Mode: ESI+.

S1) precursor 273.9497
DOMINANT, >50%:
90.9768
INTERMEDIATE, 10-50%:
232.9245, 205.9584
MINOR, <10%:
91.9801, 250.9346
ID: Likely inorganic or metal-containing ion. It comes off at 0.6 min.

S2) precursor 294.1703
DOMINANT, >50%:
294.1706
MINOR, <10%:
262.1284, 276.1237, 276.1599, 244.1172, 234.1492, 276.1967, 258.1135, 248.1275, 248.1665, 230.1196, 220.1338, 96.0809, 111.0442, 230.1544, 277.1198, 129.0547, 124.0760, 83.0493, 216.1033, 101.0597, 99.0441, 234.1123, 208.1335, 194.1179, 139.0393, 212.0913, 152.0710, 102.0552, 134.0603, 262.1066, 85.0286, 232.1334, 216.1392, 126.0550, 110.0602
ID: Best ion formula, uncertain: C16H24NO4+. It comes off at 0.7 min.
Fragment ions: 83.0493 C5H7O+; 85.0286 C4H5O2+; 96.0809 C6H10N+; 99.0441 C5H7O2+; 101.0597 C5H9O2+; 102.0552 C4H8NO2+; 110.0602 C6H8NO+; 111.0442 C6H7O2+; 124.0760 C7H10NO+; 126.0550 C6H8NO2+; 129.0547 C6H9O3+; 134.0603 C8H8NO+; 139.0393 C7H7O3+; 152.0710 C8H10NO2+; 194.1179 C11H16NO2+; 208.1335 C12H18NO2+ (C4H6O2 lost); 212.0913 C10H14NO4+ (C6H10 lost); 216.1392 C14H18NO+ (C2H6O3 lost); 220.1338 C13H18NO2+ (C3H6O2 lost); 230.1544 C15H20NO+ (CH2O2 + H2O lost); 232.1334 C14H18NO2+ (C2H6O2 lost); 234.1123 C13H16NO3+ (C3H8O lost); 234.1492 C14H20NO2+ (C2H4O2 lost); 248.1275 C14H18NO3+ (C2H6O lost); 276.1599 C16H22NO3+ (H2O lost); 294.1706 C16H24NO4+ precursor

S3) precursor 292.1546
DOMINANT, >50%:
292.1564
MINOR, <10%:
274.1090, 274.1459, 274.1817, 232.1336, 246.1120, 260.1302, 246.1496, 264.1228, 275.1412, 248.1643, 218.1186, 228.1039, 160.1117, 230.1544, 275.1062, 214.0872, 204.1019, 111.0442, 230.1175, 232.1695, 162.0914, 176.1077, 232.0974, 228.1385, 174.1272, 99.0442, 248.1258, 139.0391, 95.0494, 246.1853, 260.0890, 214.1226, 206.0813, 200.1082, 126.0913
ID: Precursor loses C2H4 to 264.1228, CH2O2 to 246.1496, C2H6O to 246.1120, C2H4O2 to 232.1336. Fragments with one fitting formula: 139.0391 C7H7O3+, 126.0913 C7H12NO+, 111.0442 C6H7O2+, 99.0442 C5H7O2+, 95.0494 C6H7O+. It comes off at 0.7 min.

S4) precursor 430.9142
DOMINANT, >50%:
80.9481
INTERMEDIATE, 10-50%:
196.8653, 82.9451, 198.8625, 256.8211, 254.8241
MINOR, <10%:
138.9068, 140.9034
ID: Likely inorganic or metal-containing ion. It comes off at 0.6 min.

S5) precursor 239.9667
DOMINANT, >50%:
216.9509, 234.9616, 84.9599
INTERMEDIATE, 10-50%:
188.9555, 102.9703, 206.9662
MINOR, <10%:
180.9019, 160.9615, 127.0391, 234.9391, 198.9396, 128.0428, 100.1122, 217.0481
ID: Likely inorganic or metal-containing ion. It comes off at 0.6 min.

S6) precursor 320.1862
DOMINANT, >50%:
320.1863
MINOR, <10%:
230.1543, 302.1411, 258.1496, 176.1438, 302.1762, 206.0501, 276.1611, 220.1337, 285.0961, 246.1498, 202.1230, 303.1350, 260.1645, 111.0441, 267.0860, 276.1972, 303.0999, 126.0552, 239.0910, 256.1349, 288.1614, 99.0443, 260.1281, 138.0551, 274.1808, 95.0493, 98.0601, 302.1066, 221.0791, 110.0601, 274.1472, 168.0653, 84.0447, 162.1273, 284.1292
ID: Best ion formula, uncertain: C18H26NO4+. It comes off at 0.7 min.
Fragment ions: 84.0447 C4H6NO+; 95.0493 C6H7O+; 98.0601 C5H8NO+; 99.0443 C5H7O2+; 110.0601 C6H8NO+; 111.0441 C6H7O2+; 126.0552 C6H8NO2+; 138.0551 C7H8NO2+; 162.1273 C11H16N+; 168.0653 C8H10NO3+; 176.1438 C12H18N+; 202.1230 C13H16NO+; 220.1337 C13H18NO2+; 230.1543 C15H20NO+ (C3H6O3 lost); 246.1498 C15H20NO2+ (C3H6O2 lost); 258.1496 C16H20NO2+ (C2H6O2 lost); 260.1281 C15H18NO3+ (C3H8O lost); 260.1645 C16H22NO2+ (C2H4O2 lost); 274.1808 C17H24NO2+ (CH2O2 lost); 302.1762 C18H24NO3+ (H2O lost); 320.1863 C18H26NO4+ precursor

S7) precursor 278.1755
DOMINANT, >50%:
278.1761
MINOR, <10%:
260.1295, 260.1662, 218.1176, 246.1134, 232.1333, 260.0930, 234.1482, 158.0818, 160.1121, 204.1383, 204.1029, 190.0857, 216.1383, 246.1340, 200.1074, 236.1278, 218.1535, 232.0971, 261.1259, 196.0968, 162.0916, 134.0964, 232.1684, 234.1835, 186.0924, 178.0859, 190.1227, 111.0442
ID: Best ion formula, uncertain: C16H24NO3+. It comes off at 0.7 min.
Fragment ions: 111.0442 C6H7O2+; 134.0964 C9H12N+; 158.0818 C7H12NO3+; 160.1121 C11H14N+; 162.0916 C10H12NO+; 178.0859 C10H12NO2+; 190.0857 C11H12NO2+ (C5H12O lost); 190.1227 C12H16NO+ (C4H8O2 lost); 196.0968 C10H14NO3+ (C6H10 lost); 200.1074 C13H14NO+ (C3H10O2 lost); 204.1029 C12H14NO2+ (C4H10O lost); 204.1383 C13H18NO+ (C3H6O2 lost); 216.1383 C14H18NO+ (C2H6O2 lost); 218.1176 C13H16NO2+ (C3H8O lost); 218.1535 C14H20NO+ (C2H4O2 lost); 232.1333 C14H18NO2+ (C2H6O lost); 234.1482 C14H20NO2+ (C2H4O lost); 236.1278 C13H18NO3+ (C3H6 lost); 278.1761 C16H24NO3+ precursor

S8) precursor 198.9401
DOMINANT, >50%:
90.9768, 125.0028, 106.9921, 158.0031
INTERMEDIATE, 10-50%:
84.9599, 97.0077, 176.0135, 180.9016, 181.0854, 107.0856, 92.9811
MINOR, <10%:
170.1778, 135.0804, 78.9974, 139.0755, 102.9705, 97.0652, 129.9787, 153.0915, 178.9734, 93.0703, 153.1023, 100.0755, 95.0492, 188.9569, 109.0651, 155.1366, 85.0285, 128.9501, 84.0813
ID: Likely inorganic or metal-containing ion. A better scan would help confirm this. It comes off at 0.6 min.

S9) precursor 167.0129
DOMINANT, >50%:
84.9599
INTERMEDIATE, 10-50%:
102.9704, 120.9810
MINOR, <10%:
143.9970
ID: Likely inorganic or metal-containing ion. It comes off at 0.6 min.

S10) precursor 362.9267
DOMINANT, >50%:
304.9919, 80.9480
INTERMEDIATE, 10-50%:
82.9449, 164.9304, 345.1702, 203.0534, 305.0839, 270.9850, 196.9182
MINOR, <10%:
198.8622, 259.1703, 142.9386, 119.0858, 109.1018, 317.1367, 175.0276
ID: Likely inorganic or metal-containing ion. It comes off at 0.6 min.

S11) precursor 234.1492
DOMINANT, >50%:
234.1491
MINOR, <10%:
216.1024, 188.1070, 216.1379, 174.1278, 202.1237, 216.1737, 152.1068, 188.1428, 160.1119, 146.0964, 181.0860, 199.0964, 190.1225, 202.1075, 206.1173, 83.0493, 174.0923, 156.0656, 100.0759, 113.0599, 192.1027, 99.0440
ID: The ion is C14H20NO2+. It comes off at 0.7 min.
Fragment ions: 83.0493 C5H7O+; 99.0440 C5H7O2+; 100.0759 C5H10NO+; 113.0599 C6H9O2+; 146.0964 C10H12N+ (C4H8O2 lost); 152.1068 C9H14NO+ (C5H6O lost); 160.1119 C11H14N+ (C3H6O2 lost); 174.0923 C11H12NO+ (C3H8O lost); 174.1278 C12H16N+ (C2H4O2 lost); 188.1070 C12H14NO+ (C2H6O lost); 188.1428 C13H18N+ (CH2O2 lost); 190.1225 C12H16NO+ (C2H4O lost); 192.1027 C11H14NO2+ (C3H6 lost); 202.1237 C13H16NO+ (CH4O lost); 206.1173 C12H16NO2+ (C2H4 lost); 216.1379 C14H18NO+ (H2O lost); 234.1491 C14H20NO2+ precursor

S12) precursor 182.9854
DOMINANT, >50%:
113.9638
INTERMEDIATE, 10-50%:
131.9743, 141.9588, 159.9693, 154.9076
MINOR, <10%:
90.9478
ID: Likely inorganic or metal-containing ion. It comes off at 0.6 min.

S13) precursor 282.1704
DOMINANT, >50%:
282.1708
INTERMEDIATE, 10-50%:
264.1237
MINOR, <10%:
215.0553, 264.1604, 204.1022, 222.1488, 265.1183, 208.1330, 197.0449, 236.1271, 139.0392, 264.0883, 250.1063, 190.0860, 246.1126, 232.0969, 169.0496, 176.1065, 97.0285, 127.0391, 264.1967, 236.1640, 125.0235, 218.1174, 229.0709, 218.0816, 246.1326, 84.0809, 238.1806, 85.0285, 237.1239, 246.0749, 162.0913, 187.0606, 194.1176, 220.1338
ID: C15H24NO4+; most likely C15H23NO4 as [M+H]+. No structure assigned. It comes off at 0.7 min.

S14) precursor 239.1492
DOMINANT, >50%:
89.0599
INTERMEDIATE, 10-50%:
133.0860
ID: [M+H]+ of C10H22O6, probably pentaethylene glycol, OCCOCCOCCOCCOCCO. Likely class: Organooxygen compounds. It comes off at 0.7 min.
Structure candidates for C10H22O6 [M+H]+, most likely first: 0.85 pentaethylene glycol, OCCOCCOCCOCCOCCO; 0.15 other
Fragment ions: 89.0599 C4H9O2+ from *CCOCCO; 133.0860 C6H13O3+ from *CCOCCOCCO

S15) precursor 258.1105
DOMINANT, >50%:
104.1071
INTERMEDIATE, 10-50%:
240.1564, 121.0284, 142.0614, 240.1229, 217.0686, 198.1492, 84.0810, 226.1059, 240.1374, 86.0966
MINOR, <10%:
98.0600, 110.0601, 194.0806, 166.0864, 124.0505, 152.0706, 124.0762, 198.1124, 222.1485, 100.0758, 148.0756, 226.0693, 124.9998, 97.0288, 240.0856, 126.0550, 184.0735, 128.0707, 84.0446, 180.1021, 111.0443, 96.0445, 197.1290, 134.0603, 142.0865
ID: Best ion formula, uncertain: C8H21NO6P+. It comes off at 0.7 min.
Fragment ions: 84.0446 C4H6NO+; 84.0810 C5H10N+; 86.0966 C5H12N+; 96.0445 C5H6NO+; 97.0288 C5H5O2+; 98.0600 C5H8NO+; 100.0758 C5H10NO+; 104.1071 C5H14NO+; 110.0601 C6H8NO+; 111.0443 C6H7O2+; 121.0284 C7H5O2+; 124.0762 C7H10NO+; 124.9998 C2H6O4P+; 126.0550 C6H8NO2+; 128.0707 C6H10NO2+; 134.0603 C8H8NO+; 142.0865 C7H12NO2+; 152.0706 C8H10NO2+; 184.0735 C5H15NO4P+ (C3H6O2 lost)

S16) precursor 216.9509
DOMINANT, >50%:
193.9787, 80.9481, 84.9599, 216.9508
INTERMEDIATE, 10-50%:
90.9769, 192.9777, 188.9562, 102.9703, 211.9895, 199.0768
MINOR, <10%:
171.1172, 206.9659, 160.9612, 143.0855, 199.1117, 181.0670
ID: Likely inorganic or metal-containing ion. It comes off at 0.6 min.

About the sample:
Source given for the study: environmental samples
Instrument: Q Exactive
Study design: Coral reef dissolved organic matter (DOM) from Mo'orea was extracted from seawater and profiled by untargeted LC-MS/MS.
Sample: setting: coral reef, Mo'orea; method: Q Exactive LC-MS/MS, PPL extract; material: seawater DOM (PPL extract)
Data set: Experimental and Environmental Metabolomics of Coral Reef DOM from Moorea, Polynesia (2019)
